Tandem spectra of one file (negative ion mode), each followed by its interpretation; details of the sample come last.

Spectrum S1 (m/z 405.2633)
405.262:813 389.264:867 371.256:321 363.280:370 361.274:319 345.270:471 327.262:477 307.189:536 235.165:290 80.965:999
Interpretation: Composition C24H37O5-; not identified further. This scan alone may not settle the call. Much of the strong signal is not assigned to this ion. Retention 4.8 min. CE 30.

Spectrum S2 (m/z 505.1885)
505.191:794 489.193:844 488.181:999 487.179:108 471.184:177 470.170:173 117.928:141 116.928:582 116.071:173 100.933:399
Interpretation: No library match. Formula: undetermined. Neutral losses: H2O to 487.179. Retention 4.9 min. CE 30.

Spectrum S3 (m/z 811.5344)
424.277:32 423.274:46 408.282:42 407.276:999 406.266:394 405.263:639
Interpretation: Best ion formula, uncertain: C48H75O10-. Class: Steroids and steroid derivatives. Retention 4.9 min. CE 30.
Peaks:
  423.274: C24H39O6-
  406.266: C31H34-•
  405.263: C24H37O5-

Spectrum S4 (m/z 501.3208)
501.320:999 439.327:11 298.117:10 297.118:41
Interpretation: Best ion formula, uncertain: C30H45O6-. This scan alone may not settle the call. Retention 4.8 min. CE 30.

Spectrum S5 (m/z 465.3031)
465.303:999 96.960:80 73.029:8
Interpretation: [M-H]- of C27H46O4S; probably cholesterol sulfate, CC(C)CCCC(C)C1CCC2C3CC=C4CC(OS(=O)(=O)O)CCC4(C)C3CCC12C or a near isomer. Retention 4.9 min. CE 30.
Peaks:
  465.303: precursor
  96.960: HO4S-
  73.029: C3H5O2-
Possible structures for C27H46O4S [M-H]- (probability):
  cholesterol sulfate, CC(C)CCCC(C)C1CCC2C3CC=C4CC(OS(=O)(=O)O)CCC4(C)C3CCC12C 0.42
  CC(CCC(C)(C)C)C1CCC2C3CC=C4CC(OS(=O)(=O)O)CCC4(C)C3CCC12C 0.04
  CC(C)CCCC(C)C1CC2C3CC=C4CC(OS(=O)(=O)O)CCC4(C)C3CCC2(C)C1 0.03
  CC(C)CCCC(C)C1CCC2C3CC=C4CCCC(OS(=O)(=O)O)C4(C)C3CCC12C 0.03
  something else 0.48

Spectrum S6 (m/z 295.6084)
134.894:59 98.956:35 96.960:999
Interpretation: Reads as inorganic or metal-containing ion. Retention 4.8 min. CE 30.

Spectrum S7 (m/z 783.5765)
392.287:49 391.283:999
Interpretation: Composition C48H79O8-; not identified further. Retention 4.9 min. CE 30.

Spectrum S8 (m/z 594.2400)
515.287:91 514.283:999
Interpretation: Best ion formula, uncertain: C26H44NO10S2-. Retention 4.8 min. CE 30.
Peaks:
  514.283: C26H44NO7S-

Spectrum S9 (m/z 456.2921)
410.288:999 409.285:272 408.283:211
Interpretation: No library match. Formula candidates: C28H42NO2S- 0.20. Neutral losses: CH2O2 to 410.288. Retention 4.9 min. CE 30.

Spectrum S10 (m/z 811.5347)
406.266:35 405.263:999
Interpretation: Best ion formula, uncertain: C48H75O10-. Retention 4.8 min. CE 30.
Peaks:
  405.263: C24H37O5-

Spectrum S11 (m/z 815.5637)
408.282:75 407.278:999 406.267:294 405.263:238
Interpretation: Best ion formula, uncertain: C48H79O10-. Retention 4.8 min. CE 30.

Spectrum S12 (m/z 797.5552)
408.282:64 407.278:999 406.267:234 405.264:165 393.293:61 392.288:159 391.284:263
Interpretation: Likely formula C48H78O9 ([M-H]-, ion C48H77O9-). Retention 4.9 min. CE 30.

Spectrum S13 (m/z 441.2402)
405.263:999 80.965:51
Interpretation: Likely formula C24H38O5 ([M+Cl]-, ion C24H38ClO5-). Retention 4.8 min. CE 30.
Peaks:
  405.263: C24H37O5-
Possible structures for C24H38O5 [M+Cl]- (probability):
  3-Dehydrocholic acid, CC(CCC(=O)O)C1CCC2C3C(O)CC4CC(=O)CCC4(C)C3CC(O)C12C 0.20
  something else 0.80

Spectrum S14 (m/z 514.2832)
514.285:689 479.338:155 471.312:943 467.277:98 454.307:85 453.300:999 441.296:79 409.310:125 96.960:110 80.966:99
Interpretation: Best ion formula, uncertain: C26H44NO7S-. This scan alone may not settle the call. Much of the strong signal is not assigned to this ion. Retention 4.8 min. CE 30.

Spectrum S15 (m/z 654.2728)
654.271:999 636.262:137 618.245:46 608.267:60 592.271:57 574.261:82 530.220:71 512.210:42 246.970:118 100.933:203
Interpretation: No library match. Formula: undetermined. Neutral losses: H2O to 636.262, CH2O2 to 608.267. Retention 4.8 min. CE 30.

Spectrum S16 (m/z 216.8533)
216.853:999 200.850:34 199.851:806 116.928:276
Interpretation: Reads as inorganic or metal-containing ion. Retention 5.0 min. CE 30.

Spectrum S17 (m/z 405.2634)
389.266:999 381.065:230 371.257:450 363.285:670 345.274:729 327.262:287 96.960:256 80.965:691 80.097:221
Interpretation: Best ion formula, uncertain: C24H37O5-. This scan alone may not settle the call. Much of the strong signal is not assigned to this ion. Retention 4.9 min. CE 30.

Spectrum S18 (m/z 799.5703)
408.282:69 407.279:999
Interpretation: Best ion formula, uncertain: C48H79O9-. Retention 4.9 min. CE 30.
Peaks:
  407.279: C24H39O5-
Possible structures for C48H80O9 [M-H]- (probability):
  CC(CCC(=O)O)C1CCC(C)C2C(O)CC3CC(OC(=O)CCC(C)C4CCC5C6C(O)CC7CC(O)CCC7(C)C6CC(O)C45C)CCC3(C)C2CC(O)C1 0.25
  something else 0.75

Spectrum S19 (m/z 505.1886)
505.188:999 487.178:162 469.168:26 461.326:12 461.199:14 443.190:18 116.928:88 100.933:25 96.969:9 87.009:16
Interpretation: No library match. Formula: undetermined. Neutral losses: H2O to 487.178, 2 H2O to 469.168. Retention 4.8 min. CE 30.

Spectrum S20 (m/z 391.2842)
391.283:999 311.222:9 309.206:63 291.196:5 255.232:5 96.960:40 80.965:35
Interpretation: Best ion formula, uncertain: C24H39O4-. This scan alone may not settle the call. Retention 4.9 min. CE 30.

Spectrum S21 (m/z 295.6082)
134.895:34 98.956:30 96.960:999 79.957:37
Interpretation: Reads as inorganic or metal-containing ion. Retention 4.9 min. CE 30.

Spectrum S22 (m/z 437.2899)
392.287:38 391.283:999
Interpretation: Composition C25H41O6-; not identified further. Retention 5.0 min. CE 30.

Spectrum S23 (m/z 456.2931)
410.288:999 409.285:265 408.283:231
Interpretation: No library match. Formula candidates: C28H42NO2S- 0.10. Neutral losses: CH2O2 to 410.288. Retention 5.0 min. CE 30.

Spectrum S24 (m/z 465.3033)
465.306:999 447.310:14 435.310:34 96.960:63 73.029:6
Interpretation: Likely formula C27H46O4S ([M-H]-, ion C27H45O4S-). This scan alone may not settle the call. Retention 4.9 min. CE 30.
Peaks:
  465.306: precursor
  96.960: HO4S-
  73.029: C3H5O2-
Possible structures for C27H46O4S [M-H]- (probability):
  cholesterol sulfate, CC(C)CCCC(C)C1CCC2C3CC=C4CC(OS(=O)(=O)O)CCC4(C)C3CCC12C 0.31
  CC(C)CCCC(C)C1CCC2C3CC=C4C(OS(=O)(=O)O)CCCC4(C)C3CCC12C 0.10
  CC(CCC(C)(C)C)C1CCC2C3CC=C4CC(OS(=O)(=O)O)CCC4(C)C3CCC12C 0.07
  CC(C)CCCC(C)C1CC2C3CC=C4CC(OS(=O)(=O)O)CCC4(C)C3CCC2(C)C1 0.04
  CC(C)CCCC(C)C1CCC2C3CC=C4CCCC(OS(=O)(=O)O)C4(C)C3CCC12C 0.03
  something else 0.45

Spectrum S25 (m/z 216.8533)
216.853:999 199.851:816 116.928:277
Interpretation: Reads as inorganic or metal-containing ion. Retention 4.8 min. CE 30.

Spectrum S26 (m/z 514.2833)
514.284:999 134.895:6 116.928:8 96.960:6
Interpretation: Best ion formula, uncertain: C26H44NO7S-. May be an in-source fragment. Retention 4.8 min. CE 30.

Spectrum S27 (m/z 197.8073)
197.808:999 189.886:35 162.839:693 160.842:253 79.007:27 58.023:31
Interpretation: Reads as inorganic or metal-containing ion. Retention 4.9 min. CE 30.

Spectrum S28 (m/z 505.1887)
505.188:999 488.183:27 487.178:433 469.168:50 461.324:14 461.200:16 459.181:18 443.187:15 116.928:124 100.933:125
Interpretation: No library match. Formula candidates: C24H27F2N4O6- 0.10. Neutral losses: H2O to 487.178, 2 H2O to 469.168. Retention 4.8 min. CE 30.

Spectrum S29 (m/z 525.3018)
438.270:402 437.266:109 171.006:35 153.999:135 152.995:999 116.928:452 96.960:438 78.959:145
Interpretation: Composition C24H47NO9P-; not identified further. What was isolated is the M+1 isotope of that ion. The spectrum may be mixed. Retention 4.8 min. CE 30.

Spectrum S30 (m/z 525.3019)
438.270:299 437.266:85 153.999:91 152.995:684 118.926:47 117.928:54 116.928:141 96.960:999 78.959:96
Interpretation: Best ion formula, uncertain: C24H47NO9P-. What was isolated is the M+1 isotope of that ion. The spectrum may be mixed. Retention 4.9 min. CE 30.

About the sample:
Organism or sample type: Mus musculus
Acquired on: Thermo Orbitrap Exploris 120
Treatment: sodium fluoride (gavage)
Time: 8 weeks
Material: ileal contents
Extract: 80% methanol-water
Strain: C57BL/6J
Dose: 12 mg/kg
Data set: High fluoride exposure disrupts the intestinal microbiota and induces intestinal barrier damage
